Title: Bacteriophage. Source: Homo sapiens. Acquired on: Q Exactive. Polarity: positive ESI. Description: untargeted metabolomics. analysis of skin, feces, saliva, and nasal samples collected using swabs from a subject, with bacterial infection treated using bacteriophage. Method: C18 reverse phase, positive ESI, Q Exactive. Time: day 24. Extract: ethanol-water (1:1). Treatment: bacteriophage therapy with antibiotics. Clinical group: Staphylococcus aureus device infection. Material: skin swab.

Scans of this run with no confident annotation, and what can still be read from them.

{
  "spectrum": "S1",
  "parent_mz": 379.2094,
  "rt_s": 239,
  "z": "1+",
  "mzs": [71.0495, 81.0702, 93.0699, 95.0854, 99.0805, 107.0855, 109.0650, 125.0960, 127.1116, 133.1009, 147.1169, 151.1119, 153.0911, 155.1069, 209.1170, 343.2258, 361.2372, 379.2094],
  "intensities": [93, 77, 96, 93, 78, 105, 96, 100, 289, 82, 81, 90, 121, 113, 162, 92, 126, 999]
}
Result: Best ion formula, uncertain: C19H32NaO6+. This ion alone may not settle the call.
Peak formulas, by exact mass: 379.2094 = precursor; 209.1170 = C12H17O3+; 155.1069 = C9H15O2+; 153.0911 = C9H13O2+; 151.1119 = C10H15O+; 147.1169 = C11H15+; 133.1009 = C10H13+; 127.1116 = C8H15O+; 125.0960 = C8H13O+; 109.0650 = C7H9O+; 107.0855 = C8H11+; 99.0805 = C6H11O+; 95.0854 = C7H11+; 93.0699 = C7H9+; 81.0702 = C6H9+; 71.0495 = C4H7O+

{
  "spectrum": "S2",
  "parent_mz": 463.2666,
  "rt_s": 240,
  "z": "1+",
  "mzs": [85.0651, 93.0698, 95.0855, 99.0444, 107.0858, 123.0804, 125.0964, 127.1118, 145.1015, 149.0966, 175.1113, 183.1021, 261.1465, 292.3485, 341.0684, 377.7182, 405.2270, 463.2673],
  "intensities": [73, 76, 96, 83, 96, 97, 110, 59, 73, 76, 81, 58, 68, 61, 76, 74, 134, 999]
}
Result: Best ion formula, uncertain: C24H40NaO7+. This ion alone may not settle the call.
Peak formulas, by exact mass: 463.2673 = precursor; 261.1465 = C14H22NaO3+; 183.1021 = C10H15O3+; 175.1113 = C12H15O+; 149.0966 = C10H13O+; 145.1015 = C11H13+; 127.1118 = C8H15O+; 125.0964 = C8H13O+; 123.0804 = C8H11O+; 107.0858 = C8H11+; 99.0444 = C5H7O2+; 95.0855 = C7H11+; 93.0698 = C7H9+; 85.0651 = C5H9O+

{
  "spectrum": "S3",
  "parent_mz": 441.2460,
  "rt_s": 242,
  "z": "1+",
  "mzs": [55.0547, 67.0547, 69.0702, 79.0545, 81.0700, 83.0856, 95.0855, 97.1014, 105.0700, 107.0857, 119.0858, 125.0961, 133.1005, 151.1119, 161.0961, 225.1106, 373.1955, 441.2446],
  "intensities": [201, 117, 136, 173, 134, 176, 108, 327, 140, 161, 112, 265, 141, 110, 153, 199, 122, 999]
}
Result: Best ion formula, uncertain: C21H38NaO8+. This ion alone may not settle the call.
Peak formulas, by exact mass: 441.2446 = precursor; 225.1106 = C10H18NaO4+; 161.0961 = C11H13O+; 151.1119 = C10H15O+; 133.1005 = C10H13+; 125.0961 = C8H13O+; 119.0858 = C9H11+; 107.0857 = C8H11+; 105.0700 = C8H9+; 97.1014 = C7H13+; 95.0855 = C7H11+; 83.0856 = C6H11+; 81.0700 = C6H9+; 79.0545 = C6H7+; 69.0702 = C5H9+; 67.0547 = C5H7+; 55.0547 = C4H7+
